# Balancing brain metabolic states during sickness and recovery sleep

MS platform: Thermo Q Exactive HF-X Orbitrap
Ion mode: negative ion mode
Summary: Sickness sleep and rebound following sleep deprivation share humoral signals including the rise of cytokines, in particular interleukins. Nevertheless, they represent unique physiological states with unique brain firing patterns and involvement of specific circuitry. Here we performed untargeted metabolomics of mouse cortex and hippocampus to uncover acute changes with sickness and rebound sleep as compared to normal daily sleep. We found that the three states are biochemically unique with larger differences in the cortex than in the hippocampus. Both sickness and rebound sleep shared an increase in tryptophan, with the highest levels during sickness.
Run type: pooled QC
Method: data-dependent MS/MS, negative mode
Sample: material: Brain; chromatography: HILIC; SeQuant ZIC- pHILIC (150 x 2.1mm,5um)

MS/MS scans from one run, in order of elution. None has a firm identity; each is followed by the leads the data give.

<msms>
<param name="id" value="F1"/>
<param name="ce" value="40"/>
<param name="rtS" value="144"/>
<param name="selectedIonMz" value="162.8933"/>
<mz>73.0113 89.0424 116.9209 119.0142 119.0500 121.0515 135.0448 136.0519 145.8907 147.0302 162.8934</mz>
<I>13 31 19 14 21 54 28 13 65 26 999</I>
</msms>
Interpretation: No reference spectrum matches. Formula: undetermined.

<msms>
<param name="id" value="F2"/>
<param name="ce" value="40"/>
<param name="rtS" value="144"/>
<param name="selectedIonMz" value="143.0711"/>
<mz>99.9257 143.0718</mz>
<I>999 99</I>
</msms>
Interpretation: Ion formula C7H11O3-; adduct and structure open. This scan alone may not settle the call. The spectrum may be mixed.

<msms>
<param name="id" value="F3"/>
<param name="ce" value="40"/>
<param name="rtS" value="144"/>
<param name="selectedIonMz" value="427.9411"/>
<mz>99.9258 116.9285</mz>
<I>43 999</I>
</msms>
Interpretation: Likely inorganic or metal-containing ion.

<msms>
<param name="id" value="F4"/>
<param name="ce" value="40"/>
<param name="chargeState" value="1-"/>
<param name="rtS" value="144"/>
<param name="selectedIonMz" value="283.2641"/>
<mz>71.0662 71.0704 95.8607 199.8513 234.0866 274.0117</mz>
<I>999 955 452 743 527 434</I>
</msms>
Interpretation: Ion formula probably C18H35O2-. Much of the strong signal is not assigned to this ion.

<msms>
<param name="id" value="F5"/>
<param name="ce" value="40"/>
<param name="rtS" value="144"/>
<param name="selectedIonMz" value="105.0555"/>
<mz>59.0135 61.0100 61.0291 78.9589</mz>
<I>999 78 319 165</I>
<assignment>"C2H3O2- loss of C2H6O" "" "C2H5O2- loss of C2H4O" ""</assignment>
</msms>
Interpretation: [M-H]- of C4H10O3; a weak lead is Diethylene glycol, OCCOCCO or something close to it. Likely class: Organooxygen compounds. The spectrum may be mixed.
Candidates for C4H10O3 [M-H]-, with the chance of each: 0.46 Diethylene glycol, OCCOCCO; 0.54 not listed

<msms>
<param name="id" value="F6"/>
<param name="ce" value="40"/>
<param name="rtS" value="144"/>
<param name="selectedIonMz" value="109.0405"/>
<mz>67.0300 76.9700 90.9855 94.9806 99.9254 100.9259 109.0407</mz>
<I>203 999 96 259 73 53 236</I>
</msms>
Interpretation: Ion formula C5H5N2O-; adduct and structure open. This scan alone may not settle the call. Much of the strong signal is not assigned to this ion.

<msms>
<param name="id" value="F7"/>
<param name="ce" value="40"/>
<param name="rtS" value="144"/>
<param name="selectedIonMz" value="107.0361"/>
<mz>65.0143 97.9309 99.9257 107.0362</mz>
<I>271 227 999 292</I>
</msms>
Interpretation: Ion formula probably C4H3N4-.

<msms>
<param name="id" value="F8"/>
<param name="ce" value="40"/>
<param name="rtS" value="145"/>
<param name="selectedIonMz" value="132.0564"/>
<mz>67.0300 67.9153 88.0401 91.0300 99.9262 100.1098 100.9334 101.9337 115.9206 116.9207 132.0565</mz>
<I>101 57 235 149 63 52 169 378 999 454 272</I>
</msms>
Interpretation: Ion formula probably C7H6N3-. Much of the strong signal is not assigned to this ion.
